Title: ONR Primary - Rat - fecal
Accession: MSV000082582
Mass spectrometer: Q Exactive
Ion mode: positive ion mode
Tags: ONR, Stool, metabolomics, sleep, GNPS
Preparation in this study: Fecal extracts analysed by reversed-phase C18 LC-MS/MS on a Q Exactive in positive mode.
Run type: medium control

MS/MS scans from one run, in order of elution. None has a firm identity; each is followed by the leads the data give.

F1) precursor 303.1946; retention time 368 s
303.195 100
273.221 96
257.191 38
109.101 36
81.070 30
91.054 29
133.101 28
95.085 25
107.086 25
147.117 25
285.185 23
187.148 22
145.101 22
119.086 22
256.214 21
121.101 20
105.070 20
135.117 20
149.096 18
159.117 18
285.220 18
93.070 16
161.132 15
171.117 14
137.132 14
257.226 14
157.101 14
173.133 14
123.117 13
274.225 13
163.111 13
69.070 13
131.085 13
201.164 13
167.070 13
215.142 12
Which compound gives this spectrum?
The ion is C19H27O3+. (p = 1.00).
Peaks: 303.195 C19H27O3+ (precursor); 285.185 C19H25O2+ (loss of H2O); 257.191 C18H25O+ (loss of CH2O2); 201.164 C15H21+ (loss of C4H6O3); 187.148 C14H19+ (loss of C5H8O3); 173.133 C13H17+ (loss of C6H10O3); 171.117 C13H15+ (loss of C6H12O3); 167.070 C9H11O3+ (loss of C10H16); 163.111 C11H15O+ (loss of C8H12O2); 161.132 C12H17+ (loss of C7H10O3); 159.117 C12H15+ (loss of C7H12O3); 157.101 C12H13+ (loss of C7H14O3); 149.096 C10H13O+ (loss of C9H14O2); 147.117 C11H15+ (loss of C8H12O3); 145.101 C11H13+ (loss of C8H14O3); 137.132 C10H17+ (loss of C9H10O3); 135.117 C10H15+ (loss of C9H12O3); 133.101 C10H13+ (loss of C9H14O3); 131.085 C10H11+ (loss of C9H16O3); 123.117 C9H15+ (loss of C10H12O3); 121.101 C9H13+ (loss of C10H14O3); 119.086 C9H11+ (loss of C10H16O3); 109.101 C8H13+ (loss of C11H14O3); 107.086 C8H11+ (loss of C11H16O3); 105.070 C8H9+ (loss of C11H18O3); 95.085 C7H11+; 93.070 C7H9+; 91.054 C7H7+; 81.070 C6H9+; 69.070 C5H9+
Possible structures for C19H26O3 [M+H]+ (probability): 0.14 Allethrin, C=CCC1=C(C)C(OC(=O)C2C(C=C(C)C)C2(C)C)CC1=O; 0.86 not listed

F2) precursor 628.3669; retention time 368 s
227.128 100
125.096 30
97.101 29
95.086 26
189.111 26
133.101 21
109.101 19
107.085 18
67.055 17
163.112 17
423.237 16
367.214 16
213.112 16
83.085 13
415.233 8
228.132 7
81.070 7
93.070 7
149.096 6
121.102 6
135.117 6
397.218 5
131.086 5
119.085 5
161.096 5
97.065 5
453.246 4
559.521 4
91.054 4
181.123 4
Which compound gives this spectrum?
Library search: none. No confident formula. By mass alone: 163.112 C11H15O+, 149.096 C10H13O+, 135.117 C10H15+, 133.101 C10H13+, 131.086 C10H11+, 125.096 C8H13O+, 121.102 C9H13+, 109.101 C8H13+, 107.085 C8H11+, 97.101 C7H13+, 95.086 C7H11+, 93.070 C7H9+, 83.085 C6H11+, 81.070 C6H9+, 67.055 C5H7+.

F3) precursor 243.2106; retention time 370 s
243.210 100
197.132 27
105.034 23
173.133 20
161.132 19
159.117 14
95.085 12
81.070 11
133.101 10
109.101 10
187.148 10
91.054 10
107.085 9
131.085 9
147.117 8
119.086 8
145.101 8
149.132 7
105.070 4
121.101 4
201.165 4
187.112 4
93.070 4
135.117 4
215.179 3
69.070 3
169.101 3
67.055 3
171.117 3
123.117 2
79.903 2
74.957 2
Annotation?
Ion formula probably C18H27+. (p = 0.78).
Peaks: 243.210 C18H27+ (precursor); 215.179 C16H23+ (loss of C2H4); 201.165 C15H21+ (loss of C3H6); 187.148 C14H19+ (loss of C4H8); 173.133 C13H17+ (loss of C5H10); 171.117 C13H15+ (loss of C5H12); 161.132 C12H17+ (loss of C6H10); 159.117 C12H15+ (loss of C6H12); 149.132 C11H17+ (loss of C7H10); 147.117 C11H15+ (loss of C7H12); 145.101 C11H13+ (loss of C7H14); 135.117 C10H15+ (loss of C8H12); 133.101 C10H13+ (loss of C8H14); 131.085 C10H11+ (loss of C8H16); 123.117 C9H15+ (loss of C9H12); 121.101 C9H13+ (loss of C9H14); 119.086 C9H11+ (loss of C9H16); 109.101 C8H13+ (loss of C10H14); 107.085 C8H11+ (loss of C10H16); 105.070 C8H9+ (loss of C10H18); 95.085 C7H11+ (loss of C11H16); 93.070 C7H9+ (loss of C11H18); 91.054 C7H7+ (loss of C11H20); 81.070 C6H9+ (loss of C12H18); 69.070 C5H9+ (loss of C13H18); 67.055 C5H7+ (loss of C13H20)

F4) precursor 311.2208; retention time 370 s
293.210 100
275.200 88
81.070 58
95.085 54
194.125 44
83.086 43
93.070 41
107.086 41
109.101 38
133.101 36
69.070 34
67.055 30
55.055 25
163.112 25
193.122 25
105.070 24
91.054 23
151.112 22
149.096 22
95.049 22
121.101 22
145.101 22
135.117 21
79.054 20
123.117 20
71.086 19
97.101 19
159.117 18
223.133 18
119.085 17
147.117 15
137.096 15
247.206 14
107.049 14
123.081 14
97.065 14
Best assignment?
The ion is C18H31O4+. (p = 1.00).
Peaks: 275.200 C18H27O2+ (loss of 2 H2O); 247.206 C17H27O+ (loss of CH2O2 + H2O); 223.133 C13H19O3+ (loss of C5H12O); 193.122 C12H17O2+ (loss of C6H14O2); 163.112 C11H15O+ (loss of C7H16O3); 159.117 C12H15+ (loss of C6H16O4); 151.112 C10H15O+ (loss of C8H16O3); 149.096 C10H13O+ (loss of C8H18O3); 147.117 C11H15+ (loss of C7H16O4); 145.101 C11H13+ (loss of C7H18O4); 137.096 C9H13O+ (loss of C9H18O3); 135.117 C10H15+ (loss of C8H16O4); 133.101 C10H13+ (loss of C8H18O4); 123.117 C9H15+ (loss of C9H16O4); 123.081 C8H11O+ (loss of C10H20O3); 121.101 C9H13+ (loss of C9H18O4); 119.085 C9H11+ (loss of C9H20O4); 109.101 C8H13+; 107.086 C8H11+; 107.049 C7H7O+; 105.070 C8H9+; 97.101 C7H13+; 97.065 C6H9O+; 95.085 C7H11+; 95.049 C6H7O+; 93.070 C7H9+; 91.054 C7H7+; 83.086 C6H11+; 81.070 C6H9+; 79.054 C6H7+; 71.086 C5H11+; 69.070 C5H9+; 67.055 C5H7+; 55.055 C4H7+

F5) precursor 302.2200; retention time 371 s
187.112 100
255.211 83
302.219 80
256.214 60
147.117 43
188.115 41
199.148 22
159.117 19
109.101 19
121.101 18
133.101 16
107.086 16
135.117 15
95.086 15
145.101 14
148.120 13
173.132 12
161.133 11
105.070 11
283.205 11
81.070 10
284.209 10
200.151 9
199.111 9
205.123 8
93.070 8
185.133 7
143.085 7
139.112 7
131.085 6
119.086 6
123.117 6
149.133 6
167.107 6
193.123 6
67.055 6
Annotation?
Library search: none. No confident formula. Mass differences fit CH2O2 to 256.214. By mass alone: 161.133 C12H17+, 149.133 C11H17+, 147.117 C11H15+, 139.112 C9H15O+, 135.117 C10H15+, 133.101 C10H13+, 123.117 C9H15+, 121.101 C9H13+, 119.086 C9H11+, 109.101 C8H13+, 107.086 C8H11+, 105.070 C8H9+, 95.086 C7H11+, 93.070 C7H9+, 81.070 C6H9+, 67.055 C5H7+.

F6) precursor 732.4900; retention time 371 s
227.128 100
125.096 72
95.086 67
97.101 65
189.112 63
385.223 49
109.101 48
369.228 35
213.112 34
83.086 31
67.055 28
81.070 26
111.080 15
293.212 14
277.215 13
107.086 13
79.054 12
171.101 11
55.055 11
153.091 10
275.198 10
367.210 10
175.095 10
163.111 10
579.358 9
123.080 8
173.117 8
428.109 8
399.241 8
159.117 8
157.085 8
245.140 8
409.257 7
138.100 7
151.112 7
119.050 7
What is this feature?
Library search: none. Ranked ion formulas (unconfirmed): C38H70NO12+, score 0.15. By mass alone: 171.101 C9H15O3+, 163.111 C11H15O+, 159.117 C12H15+, 157.085 C8H13O3+, 151.112 C10H15O+, 125.096 C8H13O+, 123.080 C8H11O+, 111.080 C7H11O+, 109.101 C8H13+, 107.086 C8H11+, 97.101 C7H13+, 95.086 C7H11+, 83.086 C6H11+, 81.070 C6H9+, 79.054 C6H7+, 67.055 C5H7+.

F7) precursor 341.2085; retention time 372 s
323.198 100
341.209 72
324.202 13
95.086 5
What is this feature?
Ion C20H30NaO3+, likely [M+Na]+ of C20H30O3; structure open. (p = 0.89).
Peaks: 341.209 C20H30NaO3+ (precursor); 323.198 C20H28NaO2+ (loss of H2O); 95.086 C7H11+
Possible structures for C20H30O3 [M+Na]+ (probability): 0.06 12-Hydroxyabietic acid, CC(C)C1=CC2=CCC3C(C)(C(=O)O)CCCC3(C)C2CC1O; 0.06 (Ent-7alpha)-7-Hydroxy-8(14),15-pimaradien-19-oic acid, C=CC1(C)C=C2C(O)CC3C(C)(C(=O)O)CCCC3(C)C2CC1; 0.88 not listed

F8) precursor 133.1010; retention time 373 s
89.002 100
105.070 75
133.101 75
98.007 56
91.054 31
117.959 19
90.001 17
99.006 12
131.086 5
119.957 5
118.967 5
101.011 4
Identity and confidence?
The ion is C10H13+. Possibly formed in the source. Much of the strong signal is not assigned to this ion.

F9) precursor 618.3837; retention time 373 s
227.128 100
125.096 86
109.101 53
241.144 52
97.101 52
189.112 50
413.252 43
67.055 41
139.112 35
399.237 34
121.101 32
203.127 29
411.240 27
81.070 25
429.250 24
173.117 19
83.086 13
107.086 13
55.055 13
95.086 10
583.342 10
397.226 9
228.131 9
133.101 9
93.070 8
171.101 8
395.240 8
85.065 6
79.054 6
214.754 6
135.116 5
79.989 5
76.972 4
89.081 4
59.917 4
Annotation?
Ion formula probably C31H56NO11+.
Peaks: 413.252 C22H37O7+; 399.237 C21H35O7+; 241.144 C13H21O4+; 227.128 C12H19O4+; 203.127 C10H19O4+; 189.112 C9H17O4+; 173.117 C9H17O3+; 171.101 C9H15O3+; 139.112 C9H15O+; 135.116 C10H15+; 133.101 C10H13+; 125.096 C8H13O+; 121.101 C9H13+; 109.101 C8H13+; 107.086 C8H11+; 97.101 C7H13+; 95.086 C7H11+; 93.070 C7H9+; 85.065 C5H9O+; 83.086 C6H11+; 81.070 C6H9+; 79.054 C6H7+; 67.055 C5H7+; 55.055 C4H7+

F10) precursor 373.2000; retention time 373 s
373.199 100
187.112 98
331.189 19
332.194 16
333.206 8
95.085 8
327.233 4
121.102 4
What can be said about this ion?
Ion formula probably C22H29O5+. (p = 0.69).
Peaks: 373.199 C22H29O5+ (precursor); 187.112 C13H15O+ (loss of C9H14O4); 121.102 C9H13+; 95.085 C7H11+

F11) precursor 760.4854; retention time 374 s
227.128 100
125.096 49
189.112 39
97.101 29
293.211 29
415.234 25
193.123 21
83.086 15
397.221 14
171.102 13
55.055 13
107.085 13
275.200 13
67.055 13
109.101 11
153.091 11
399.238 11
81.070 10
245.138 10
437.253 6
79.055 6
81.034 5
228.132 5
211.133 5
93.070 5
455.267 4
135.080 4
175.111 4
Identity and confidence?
Ion C39H70NO13+, likely [M+NH4]+ of C39H66O13; structure open. (p = 0.87).
Peaks: 437.253 C24H37O7+; 415.234 C21H35O8+; 399.238 C21H35O7+; 397.221 C21H33O7+; 293.211 C18H29O3+; 275.200 C18H27O2+; 245.138 C12H21O5+; 227.128 C12H19O4+; 211.133 C12H19O3+; 193.123 C12H17O2+; 189.112 C9H17O4+; 175.111 C12H15O+; 171.102 C9H15O3+; 153.091 C9H13O2+; 135.080 C9H11O+; 125.096 C8H13O+; 109.101 C8H13+; 107.085 C8H11+; 97.101 C7H13+; 93.070 C7H9+; 83.086 C6H11+; 81.070 C6H9+; 81.034 C5H5O+; 79.055 C6H7+; 67.055 C5H7+; 55.055 C4H7+

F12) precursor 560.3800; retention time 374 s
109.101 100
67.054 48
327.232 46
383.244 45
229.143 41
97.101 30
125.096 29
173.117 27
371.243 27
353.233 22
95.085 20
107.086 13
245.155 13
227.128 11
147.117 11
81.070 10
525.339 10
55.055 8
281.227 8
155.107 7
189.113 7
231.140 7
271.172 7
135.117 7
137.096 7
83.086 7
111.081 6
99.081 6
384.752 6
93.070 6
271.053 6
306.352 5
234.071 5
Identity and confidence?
Ion formula probably C29H54NO9+.
Peaks: 383.244 C21H35O6+ (loss of C8H19NO3); 371.243 C20H35O6+ (loss of C9H19NO3); 353.233 C20H33O5+; 229.143 C12H21O4+; 227.128 C12H19O4+; 173.117 C9H17O3+; 155.107 C9H15O2+; 147.117 C11H15+; 137.096 C9H13O+; 135.117 C10H15+; 125.096 C8H13O+; 111.081 C7H11O+; 109.101 C8H13+; 107.086 C8H11+; 99.081 C6H11O+; 97.101 C7H13+; 95.085 C7H11+; 93.070 C7H9+; 83.086 C6H11+; 81.070 C6H9+; 67.054 C5H7+; 55.055 C4H7+

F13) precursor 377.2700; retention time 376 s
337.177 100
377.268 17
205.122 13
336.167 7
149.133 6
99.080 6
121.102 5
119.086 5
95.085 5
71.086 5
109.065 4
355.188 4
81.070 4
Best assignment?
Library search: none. No confident formula. By mass alone: 149.133 C11H17+, 121.102 C9H13+, 119.086 C9H11+, 99.080 C6H11O+.

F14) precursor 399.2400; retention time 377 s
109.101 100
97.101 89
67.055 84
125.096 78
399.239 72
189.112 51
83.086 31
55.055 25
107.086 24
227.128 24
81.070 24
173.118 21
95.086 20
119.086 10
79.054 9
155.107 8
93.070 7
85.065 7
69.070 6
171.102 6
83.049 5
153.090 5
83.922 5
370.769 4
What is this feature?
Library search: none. No confident formula. By mass alone: 173.118 C9H17O3+, 171.102 C9H15O3+, 155.107 C9H15O2+, 125.096 C8H13O+, 119.086 C9H11+, 109.101 C8H13+, 107.086 C8H11+, 97.101 C7H13+, 95.086 C7H11+, 93.070 C7H9+, 85.065 C5H9O+, 83.086 C6H11+, 83.049 C5H7O+, 81.070 C6H9+, 79.054 C6H7+, 69.070 C5H9+, 67.055 C5H7+, 55.055 C4H7+.

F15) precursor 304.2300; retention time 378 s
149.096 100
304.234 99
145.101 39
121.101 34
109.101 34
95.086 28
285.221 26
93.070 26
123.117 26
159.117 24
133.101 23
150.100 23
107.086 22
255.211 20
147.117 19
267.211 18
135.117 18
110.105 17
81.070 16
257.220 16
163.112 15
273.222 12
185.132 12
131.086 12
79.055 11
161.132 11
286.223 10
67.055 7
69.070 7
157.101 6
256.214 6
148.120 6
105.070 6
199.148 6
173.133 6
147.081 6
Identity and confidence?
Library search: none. Ranked ion formulas (unconfirmed): C16H34NO2S+, score 0.46. By mass alone: 95.086 C7H11+, 93.070 C7H9+, 81.070 C6H9+, 79.055 C6H7+, 69.070 C5H9+, 67.055 C5H7+.

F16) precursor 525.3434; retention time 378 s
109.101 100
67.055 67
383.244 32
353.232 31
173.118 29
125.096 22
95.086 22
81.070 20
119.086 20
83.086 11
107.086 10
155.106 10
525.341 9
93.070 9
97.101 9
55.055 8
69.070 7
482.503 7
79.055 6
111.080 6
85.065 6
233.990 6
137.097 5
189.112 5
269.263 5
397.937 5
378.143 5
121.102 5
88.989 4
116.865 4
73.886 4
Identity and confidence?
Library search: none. No confident formula. By mass alone: 173.118 C9H17O3+, 137.097 C9H13O+, 125.096 C8H13O+, 119.086 C9H11+, 111.080 C7H11O+, 109.101 C8H13+, 107.086 C8H11+, 97.101 C7H13+, 95.086 C7H11+, 93.070 C7H9+, 85.065 C5H9O+, 83.086 C6H11+, 81.070 C6H9+, 79.055 C6H7+, 69.070 C5H9+, 67.055 C5H7+.
